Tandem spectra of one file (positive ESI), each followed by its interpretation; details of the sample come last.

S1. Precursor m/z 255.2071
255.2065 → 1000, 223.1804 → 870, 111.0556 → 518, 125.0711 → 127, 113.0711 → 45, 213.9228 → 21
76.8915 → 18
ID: Mass differences fit CH4O to 223.1804. Ion formula probably C14H27N2O2+. Retention time: 364 s.

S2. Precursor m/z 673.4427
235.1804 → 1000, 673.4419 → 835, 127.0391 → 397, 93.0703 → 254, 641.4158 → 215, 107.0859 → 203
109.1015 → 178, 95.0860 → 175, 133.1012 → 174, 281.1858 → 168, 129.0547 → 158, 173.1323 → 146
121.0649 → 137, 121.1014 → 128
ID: Mass differences fit CH4O to 641.4158. Low-mass fragments fit 127.0391 C6H7O3+, 107.0859 C8H11+, 93.0703 C7H9+. Tentative formulas, best first: C38H61N2O8+ (score 0.30, explains 100%). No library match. Retention time: 372 s.

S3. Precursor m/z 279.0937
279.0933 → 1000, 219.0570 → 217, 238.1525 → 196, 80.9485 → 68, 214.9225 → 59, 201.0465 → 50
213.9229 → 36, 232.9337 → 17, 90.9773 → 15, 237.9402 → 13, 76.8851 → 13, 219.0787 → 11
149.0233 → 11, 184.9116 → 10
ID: Mass differences fit C6H6 to 201.0465. Ion formula probably C18H16OP+. A better scan would help confirm this. Retention time: 351 s.

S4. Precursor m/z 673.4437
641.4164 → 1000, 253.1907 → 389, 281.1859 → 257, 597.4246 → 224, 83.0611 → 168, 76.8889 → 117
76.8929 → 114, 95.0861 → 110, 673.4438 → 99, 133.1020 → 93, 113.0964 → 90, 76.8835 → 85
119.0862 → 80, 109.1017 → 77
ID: Mass differences fit CH4O to 641.4164. Low-mass fragments fit 133.1020 C10H13+, 95.0861 C7H11+, 83.0611 C4H7N2+. No confident formula. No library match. Retention time: 350 s.

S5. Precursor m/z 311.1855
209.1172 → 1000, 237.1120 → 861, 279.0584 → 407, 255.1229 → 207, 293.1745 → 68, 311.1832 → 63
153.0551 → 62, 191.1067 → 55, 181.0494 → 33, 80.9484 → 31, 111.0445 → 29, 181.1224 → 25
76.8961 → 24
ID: Mass differences fit C4H8 to 255.1229. Likely formula C17H26O5 ([M+H]+, ion C17H27O5+). Retention time: 373 s.

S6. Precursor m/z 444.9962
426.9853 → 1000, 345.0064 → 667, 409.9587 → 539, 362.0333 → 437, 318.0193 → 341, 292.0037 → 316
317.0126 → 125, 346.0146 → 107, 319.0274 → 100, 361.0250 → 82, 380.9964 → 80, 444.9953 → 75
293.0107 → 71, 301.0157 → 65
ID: Mass differences fit H2O to 426.9853, H2O + NH3 to 409.9587. No confident formula. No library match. Retention time: 376 s.

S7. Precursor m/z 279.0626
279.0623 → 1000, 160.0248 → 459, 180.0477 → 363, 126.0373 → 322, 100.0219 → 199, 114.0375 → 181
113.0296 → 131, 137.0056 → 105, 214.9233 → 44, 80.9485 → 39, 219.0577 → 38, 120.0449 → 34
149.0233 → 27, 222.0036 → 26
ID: Ion formula probably C13H15N2OS2+. Retention time: 375 s.

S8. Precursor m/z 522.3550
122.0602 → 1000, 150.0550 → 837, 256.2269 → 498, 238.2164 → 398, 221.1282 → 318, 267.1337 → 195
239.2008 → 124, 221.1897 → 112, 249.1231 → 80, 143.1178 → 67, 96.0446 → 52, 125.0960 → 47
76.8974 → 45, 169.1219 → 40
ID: Low-mass fragments fit 122.0602 C7H8NO+, 96.0446 C5H6NO+. No confident formula. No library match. Retention time: 378 s.

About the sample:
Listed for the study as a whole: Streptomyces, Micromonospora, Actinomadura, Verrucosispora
Acquired on: Q Exactive
Time: 7 days
Medium: medium A1
Material: bacterial culture crude extract
Strain: PTE-052
Extract: ethyl acetate
Method: Q Exactive, C18, positive mode
Title: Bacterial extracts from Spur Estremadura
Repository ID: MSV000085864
